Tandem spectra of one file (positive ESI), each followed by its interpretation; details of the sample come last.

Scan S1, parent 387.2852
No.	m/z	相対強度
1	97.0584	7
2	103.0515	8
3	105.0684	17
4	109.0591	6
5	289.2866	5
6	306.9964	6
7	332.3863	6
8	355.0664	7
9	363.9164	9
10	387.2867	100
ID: Tentative composition C25H39O3+. A better scan would help confirm this. Elutes at 0.8 min.

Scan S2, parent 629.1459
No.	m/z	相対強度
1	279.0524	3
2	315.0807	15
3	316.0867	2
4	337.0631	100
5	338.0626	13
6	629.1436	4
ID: Ranked ion formulas (unconfirmed): C30H29O15+ (91% of fragment height). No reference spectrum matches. Elutes at 1.6 min.

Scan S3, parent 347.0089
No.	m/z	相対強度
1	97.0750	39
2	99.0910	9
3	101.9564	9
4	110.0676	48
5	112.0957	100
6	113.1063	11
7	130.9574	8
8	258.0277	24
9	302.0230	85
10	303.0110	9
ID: Small ions: 113.1063 C6H13N2+, 99.0910 C5H11N2+. Formula: undetermined. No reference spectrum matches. Elutes at 2.4 min.

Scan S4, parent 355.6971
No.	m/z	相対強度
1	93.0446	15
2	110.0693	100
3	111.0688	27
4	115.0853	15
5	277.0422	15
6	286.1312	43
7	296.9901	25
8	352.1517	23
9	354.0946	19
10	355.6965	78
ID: Small ions: 115.0853 C5H11N2O+. Formula: undetermined. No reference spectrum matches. Elutes at 3.0 min.

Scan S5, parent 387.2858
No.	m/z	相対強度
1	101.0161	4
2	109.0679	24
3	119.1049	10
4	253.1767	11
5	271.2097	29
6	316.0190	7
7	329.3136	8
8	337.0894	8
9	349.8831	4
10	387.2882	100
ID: Tentative composition C25H39O3+. Elutes at 3.1 min.

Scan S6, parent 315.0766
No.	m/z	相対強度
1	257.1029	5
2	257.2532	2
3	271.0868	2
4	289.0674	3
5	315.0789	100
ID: Ion formula C10H16N2NaO8+; adduct and structure open. This ion alone may not settle the call. Elutes at 3.6 min.

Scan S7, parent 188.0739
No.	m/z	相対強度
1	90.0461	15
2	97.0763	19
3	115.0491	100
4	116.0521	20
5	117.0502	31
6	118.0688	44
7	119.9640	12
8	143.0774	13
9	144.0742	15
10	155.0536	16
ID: Formula: undetermined. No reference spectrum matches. Elutes at 3.9 min.

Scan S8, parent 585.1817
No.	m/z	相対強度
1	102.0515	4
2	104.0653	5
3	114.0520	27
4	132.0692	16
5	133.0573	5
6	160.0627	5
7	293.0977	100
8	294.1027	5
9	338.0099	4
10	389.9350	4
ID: Tentative composition C20H33N4O16+. A better scan would help confirm this. Elutes at 4.0 min.
Assigned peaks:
  m/z 293.0977 C10H17N2O8+

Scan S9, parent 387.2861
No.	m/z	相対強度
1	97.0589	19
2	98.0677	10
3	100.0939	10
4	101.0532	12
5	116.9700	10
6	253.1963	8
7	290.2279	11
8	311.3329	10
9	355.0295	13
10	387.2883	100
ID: Tentative composition C25H39O3+. A better scan would help confirm this. Elutes at 4.2 min.

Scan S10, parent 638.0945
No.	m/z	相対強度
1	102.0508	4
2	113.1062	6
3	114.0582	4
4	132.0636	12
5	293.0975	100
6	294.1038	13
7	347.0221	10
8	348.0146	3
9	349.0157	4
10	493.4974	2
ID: Small ions: 132.0636 C5H10NO3+, 113.1062 C6H13N2+. Formula: undetermined. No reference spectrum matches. Elutes at 5.0 min.

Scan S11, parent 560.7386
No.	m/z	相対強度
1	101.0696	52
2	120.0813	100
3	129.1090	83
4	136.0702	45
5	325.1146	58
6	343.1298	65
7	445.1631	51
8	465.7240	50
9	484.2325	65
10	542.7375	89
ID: Small ions: 120.0813 C8H10N+, 101.0696 C4H9N2O+. Formula: undetermined. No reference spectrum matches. Elutes at 5.3 min.

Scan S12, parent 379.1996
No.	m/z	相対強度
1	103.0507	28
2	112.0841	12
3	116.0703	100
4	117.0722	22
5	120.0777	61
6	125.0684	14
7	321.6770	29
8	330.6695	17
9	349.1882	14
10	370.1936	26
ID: Tentative composition C23H27N2O3+. Elutes at 5.5 min.
Assigned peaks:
  m/z 349.1882 C22H25N2O2+ loss of CH2O
  m/z 116.0703 C5H10NO2+
  m/z 103.0507 C3H7N2O2+

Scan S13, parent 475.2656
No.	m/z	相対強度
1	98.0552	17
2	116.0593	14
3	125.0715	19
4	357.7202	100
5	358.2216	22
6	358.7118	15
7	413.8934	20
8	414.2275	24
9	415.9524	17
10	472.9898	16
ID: Small ions: 125.0715 C6H9N2O+. Formula: undetermined. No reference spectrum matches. Elutes at 5.8 min.

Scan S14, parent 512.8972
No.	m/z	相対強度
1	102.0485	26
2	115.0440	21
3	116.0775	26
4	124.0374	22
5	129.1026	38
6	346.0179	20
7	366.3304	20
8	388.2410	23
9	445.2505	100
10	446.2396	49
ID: Small ions: 129.1026 C6H13N2O+. Formula: undetermined. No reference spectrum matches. Elutes at 5.9 min.

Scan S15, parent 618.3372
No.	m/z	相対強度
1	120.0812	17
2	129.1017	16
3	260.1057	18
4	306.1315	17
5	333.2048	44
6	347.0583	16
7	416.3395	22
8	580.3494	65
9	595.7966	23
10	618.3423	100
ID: Small ions: 120.0812 C8H10N+. Formula: undetermined. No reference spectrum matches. Elutes at 6.0 min.

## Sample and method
Organism: Homo sapiens
Instrument: micrOTOF-Q II
Study design: Metabolomics and lipidomics of cells infected with SARS-CoV-2 to find biomarkers of the inflammatory condition.
Method: HPLC-MS, micrOTOF-Q II
Title: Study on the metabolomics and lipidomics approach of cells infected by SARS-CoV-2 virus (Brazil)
Keywords: mass spectrometry, metabolomics, lipidomics, SARS-CoV-2
